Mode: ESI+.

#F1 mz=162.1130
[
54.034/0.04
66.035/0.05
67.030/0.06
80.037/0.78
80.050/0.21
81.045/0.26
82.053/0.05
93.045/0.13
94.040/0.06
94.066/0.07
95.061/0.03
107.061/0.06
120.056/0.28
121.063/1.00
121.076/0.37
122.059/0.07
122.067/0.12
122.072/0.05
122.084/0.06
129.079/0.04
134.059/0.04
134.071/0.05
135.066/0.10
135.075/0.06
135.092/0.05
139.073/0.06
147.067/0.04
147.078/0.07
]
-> The ion is C7H16NO3+. This scan alone may not settle the call. Much of the strong signal is not assigned to this ion. Observed at 11.2 min.

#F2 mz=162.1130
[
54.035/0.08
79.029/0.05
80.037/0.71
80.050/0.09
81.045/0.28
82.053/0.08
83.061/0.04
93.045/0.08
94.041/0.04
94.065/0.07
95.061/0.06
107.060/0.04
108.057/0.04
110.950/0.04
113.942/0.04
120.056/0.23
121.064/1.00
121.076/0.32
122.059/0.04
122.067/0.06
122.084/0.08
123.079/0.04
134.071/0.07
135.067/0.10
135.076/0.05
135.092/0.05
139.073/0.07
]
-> The ion is C7H16NO3+. This scan alone may not settle the call. Much of the strong signal is not assigned to this ion. Observed at 11.0 min.

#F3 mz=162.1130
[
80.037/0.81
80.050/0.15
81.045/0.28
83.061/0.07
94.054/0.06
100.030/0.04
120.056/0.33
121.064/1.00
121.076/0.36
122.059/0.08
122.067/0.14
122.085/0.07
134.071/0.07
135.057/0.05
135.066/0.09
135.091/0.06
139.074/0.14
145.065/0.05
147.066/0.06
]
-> The ion is C7H16NO3+. This scan alone may not settle the call. Much of the strong signal is not assigned to this ion. Observed at 11.2 min.

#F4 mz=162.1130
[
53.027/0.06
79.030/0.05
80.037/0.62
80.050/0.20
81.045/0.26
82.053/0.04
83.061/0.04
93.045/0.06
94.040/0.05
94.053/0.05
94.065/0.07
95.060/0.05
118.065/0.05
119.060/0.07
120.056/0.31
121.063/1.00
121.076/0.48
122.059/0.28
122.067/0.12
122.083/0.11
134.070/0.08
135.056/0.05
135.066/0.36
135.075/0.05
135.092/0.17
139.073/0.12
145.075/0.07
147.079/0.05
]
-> The ion is C7H16NO3+. This scan alone may not settle the call. Much of the strong signal is not assigned to this ion. Observed at 11.1 min.

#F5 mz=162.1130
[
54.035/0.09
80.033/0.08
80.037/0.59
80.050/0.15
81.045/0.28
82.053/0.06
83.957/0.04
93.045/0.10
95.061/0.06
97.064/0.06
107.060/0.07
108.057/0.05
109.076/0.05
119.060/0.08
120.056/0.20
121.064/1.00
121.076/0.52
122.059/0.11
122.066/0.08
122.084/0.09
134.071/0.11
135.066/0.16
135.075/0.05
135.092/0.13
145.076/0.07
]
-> The ion is C7H16NO3+. This scan alone may not settle the call. Much of the strong signal is not assigned to this ion. Observed at 11.1 min.

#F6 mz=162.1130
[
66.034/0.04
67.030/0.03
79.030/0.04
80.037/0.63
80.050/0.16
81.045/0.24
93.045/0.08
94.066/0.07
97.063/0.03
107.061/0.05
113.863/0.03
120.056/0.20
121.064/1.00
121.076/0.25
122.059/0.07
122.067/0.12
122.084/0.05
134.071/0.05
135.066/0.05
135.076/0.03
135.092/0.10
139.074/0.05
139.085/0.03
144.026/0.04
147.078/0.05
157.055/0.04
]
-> The ion is C7H16NO3+. This scan alone may not settle the call. Much of the strong signal is not assigned to this ion. Observed at 11.2 min.

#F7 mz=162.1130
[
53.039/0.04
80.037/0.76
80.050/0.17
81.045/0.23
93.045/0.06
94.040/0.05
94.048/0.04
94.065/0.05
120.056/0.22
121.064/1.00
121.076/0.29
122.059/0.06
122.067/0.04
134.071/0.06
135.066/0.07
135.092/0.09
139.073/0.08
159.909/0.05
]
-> The ion is C7H16NO3+. This scan alone may not settle the call. Much of the strong signal is not assigned to this ion. Observed at 11.1 min.

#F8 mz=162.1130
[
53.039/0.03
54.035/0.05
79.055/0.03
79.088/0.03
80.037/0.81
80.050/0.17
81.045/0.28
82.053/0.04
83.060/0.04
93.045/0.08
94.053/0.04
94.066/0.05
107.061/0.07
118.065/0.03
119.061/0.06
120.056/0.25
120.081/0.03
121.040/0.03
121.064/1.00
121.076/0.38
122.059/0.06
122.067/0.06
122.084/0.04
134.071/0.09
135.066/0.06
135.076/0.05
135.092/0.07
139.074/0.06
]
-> The ion is C7H16NO3+. This scan alone may not settle the call. Much of the strong signal is not assigned to this ion. Observed at 11.2 min.

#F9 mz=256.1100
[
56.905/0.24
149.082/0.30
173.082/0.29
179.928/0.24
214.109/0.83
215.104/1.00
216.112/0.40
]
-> Candidate ion formulas, none certain: C14H14N3O2+ (score 0.15, explains 55%). Observed at 11.2 min.

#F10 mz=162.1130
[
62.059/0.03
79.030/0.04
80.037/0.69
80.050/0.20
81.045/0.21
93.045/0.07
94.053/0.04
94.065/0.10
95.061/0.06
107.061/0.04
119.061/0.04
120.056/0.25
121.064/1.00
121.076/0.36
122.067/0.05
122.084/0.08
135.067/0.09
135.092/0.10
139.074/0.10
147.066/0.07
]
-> The ion is C7H16NO3+. This scan alone may not settle the call. Much of the strong signal is not assigned to this ion. Observed at 11.1 min.

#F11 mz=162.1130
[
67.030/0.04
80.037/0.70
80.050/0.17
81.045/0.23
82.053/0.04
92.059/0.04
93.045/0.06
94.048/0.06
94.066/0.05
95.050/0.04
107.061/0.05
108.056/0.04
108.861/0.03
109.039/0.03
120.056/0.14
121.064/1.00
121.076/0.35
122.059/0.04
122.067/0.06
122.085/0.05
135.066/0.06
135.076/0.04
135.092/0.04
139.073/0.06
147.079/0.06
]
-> The ion is C7H16NO3+. This scan alone may not settle the call. Much of the strong signal is not assigned to this ion. Observed at 11.1 min.

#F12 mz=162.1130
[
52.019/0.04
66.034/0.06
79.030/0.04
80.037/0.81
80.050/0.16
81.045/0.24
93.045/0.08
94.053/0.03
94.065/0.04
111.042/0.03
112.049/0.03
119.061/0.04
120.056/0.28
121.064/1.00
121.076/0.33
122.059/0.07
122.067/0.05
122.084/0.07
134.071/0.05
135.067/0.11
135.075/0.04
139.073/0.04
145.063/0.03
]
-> The ion is C7H16NO3+. This scan alone may not settle the call. Much of the strong signal is not assigned to this ion. Observed at 11.2 min.

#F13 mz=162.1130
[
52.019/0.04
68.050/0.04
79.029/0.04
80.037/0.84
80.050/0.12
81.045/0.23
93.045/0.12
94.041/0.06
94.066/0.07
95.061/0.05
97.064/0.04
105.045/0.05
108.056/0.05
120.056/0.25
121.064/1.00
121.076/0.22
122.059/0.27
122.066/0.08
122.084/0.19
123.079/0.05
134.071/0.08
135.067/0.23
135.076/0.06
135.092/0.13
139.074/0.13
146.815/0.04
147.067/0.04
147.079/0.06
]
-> The ion is C7H16NO3+. This scan alone may not settle the call. Much of the strong signal is not assigned to this ion. Observed at 11.1 min.

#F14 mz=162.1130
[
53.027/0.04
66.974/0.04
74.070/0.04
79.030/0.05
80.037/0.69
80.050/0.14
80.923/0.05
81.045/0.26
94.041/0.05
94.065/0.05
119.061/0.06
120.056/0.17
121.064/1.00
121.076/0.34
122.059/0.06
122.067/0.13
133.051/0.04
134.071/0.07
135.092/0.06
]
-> The ion is C7H16NO3+. This scan alone may not settle the call. Much of the strong signal is not assigned to this ion. Observed at 11.1 min.

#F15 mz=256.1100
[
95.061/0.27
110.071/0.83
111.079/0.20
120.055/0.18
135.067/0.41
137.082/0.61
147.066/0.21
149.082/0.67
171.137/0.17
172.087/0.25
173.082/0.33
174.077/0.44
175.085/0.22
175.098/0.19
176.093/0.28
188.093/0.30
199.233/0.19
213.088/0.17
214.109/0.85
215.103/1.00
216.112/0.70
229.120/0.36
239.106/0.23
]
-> Reads as magnesium adduct ion (MgC18H16+). (p = 0.51). Observed at 11.0 min.

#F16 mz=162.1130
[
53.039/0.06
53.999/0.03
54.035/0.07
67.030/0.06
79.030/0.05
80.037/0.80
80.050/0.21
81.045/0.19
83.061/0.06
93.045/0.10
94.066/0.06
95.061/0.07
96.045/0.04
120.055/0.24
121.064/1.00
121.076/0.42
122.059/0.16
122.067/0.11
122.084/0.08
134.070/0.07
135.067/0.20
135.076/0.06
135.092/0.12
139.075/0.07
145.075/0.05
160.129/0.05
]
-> The ion is C7H16NO3+. This scan alone may not settle the call. Much of the strong signal is not assigned to this ion. Observed at 11.1 min.

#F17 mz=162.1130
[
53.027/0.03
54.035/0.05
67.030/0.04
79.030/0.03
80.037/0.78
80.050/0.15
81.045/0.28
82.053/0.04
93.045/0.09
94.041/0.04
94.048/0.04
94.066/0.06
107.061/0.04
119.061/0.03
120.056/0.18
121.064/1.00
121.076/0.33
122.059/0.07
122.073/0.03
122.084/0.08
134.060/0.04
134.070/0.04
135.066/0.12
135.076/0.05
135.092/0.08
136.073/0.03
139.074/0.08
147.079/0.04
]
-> The ion is C7H16NO3+. This scan alone may not settle the call. Much of the strong signal is not assigned to this ion. Observed at 11.2 min.

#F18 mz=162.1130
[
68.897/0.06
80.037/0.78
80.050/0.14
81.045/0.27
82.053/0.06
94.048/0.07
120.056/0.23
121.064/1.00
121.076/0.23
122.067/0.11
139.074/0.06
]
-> The ion is C7H16NO3+. This scan alone may not settle the call. Much of the strong signal is not assigned to this ion. Observed at 11.1 min.

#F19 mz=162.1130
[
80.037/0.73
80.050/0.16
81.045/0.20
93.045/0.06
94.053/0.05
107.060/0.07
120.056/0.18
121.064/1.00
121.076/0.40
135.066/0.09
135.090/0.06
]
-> The ion is C7H16NO3+. This scan alone may not settle the call. Much of the strong signal is not assigned to this ion. Observed at 11.0 min.

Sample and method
Source given for the study: chemicals
Acquired on: Q Exactive Plus
Dose: 0.1 uM
Material: hydroxybupropion
Setting: Metal surface
Time: 40320 min
Title: Swabbing Project Massive Documents data
Keywords: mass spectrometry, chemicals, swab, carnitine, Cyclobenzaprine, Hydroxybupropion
